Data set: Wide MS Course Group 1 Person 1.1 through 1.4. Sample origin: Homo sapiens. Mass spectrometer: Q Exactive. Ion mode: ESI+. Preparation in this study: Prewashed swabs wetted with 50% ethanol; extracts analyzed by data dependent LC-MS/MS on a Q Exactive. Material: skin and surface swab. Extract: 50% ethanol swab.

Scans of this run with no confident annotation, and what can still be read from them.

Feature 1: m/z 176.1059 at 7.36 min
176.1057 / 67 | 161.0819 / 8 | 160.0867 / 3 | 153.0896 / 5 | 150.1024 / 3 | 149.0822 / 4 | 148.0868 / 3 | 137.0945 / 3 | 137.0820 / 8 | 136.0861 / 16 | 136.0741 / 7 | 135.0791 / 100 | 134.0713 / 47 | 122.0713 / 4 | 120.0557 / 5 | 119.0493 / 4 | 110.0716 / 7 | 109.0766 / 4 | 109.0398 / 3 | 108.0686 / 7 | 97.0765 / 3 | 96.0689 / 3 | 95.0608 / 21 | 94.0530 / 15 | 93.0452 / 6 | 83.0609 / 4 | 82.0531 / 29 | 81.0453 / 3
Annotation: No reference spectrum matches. Formula: undetermined. Low-mass fragments fit 161.0819 C8H9N4+, 137.0820 C6H9N4+, 134.0713 C7H8N3+, 120.0557 C6H6N3+, 110.0716 C5H8N3+.

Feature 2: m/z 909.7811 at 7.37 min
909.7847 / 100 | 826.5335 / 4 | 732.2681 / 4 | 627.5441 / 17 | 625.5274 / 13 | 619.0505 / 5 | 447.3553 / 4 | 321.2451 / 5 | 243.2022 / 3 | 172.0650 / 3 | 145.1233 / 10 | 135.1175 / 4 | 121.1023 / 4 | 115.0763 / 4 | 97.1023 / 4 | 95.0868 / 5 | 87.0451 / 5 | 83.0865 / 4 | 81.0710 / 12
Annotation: Ion formula probably C57H104NaO6+. The selected precursor is its M+2 isotope peak.

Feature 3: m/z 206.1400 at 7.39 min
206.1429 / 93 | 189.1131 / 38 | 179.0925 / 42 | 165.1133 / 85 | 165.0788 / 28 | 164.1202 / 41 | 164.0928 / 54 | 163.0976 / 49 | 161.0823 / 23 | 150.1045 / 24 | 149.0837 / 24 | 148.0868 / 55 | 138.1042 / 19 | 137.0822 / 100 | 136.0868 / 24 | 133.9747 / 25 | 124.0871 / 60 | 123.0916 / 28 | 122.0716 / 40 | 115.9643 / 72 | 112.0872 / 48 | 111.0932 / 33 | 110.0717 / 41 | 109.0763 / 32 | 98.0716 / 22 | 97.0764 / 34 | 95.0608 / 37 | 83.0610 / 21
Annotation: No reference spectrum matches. Formula: undetermined. Neutral losses: NH3 to 189.1131, C3H6 to 164.0928, C2H7N to 161.0823. Low-mass fragments fit 165.1133 C8H13N4+, 164.0928 C7H10N5+, 163.0976 C8H11N4+, 148.0868 C8H10N3+, 137.0822 C6H9N4+, 124.0871 C6H10N3+, 112.0872 C5H10N3+, 110.0717 C5H8N3+. Possible markers: 110.0717 (histidine immonium).
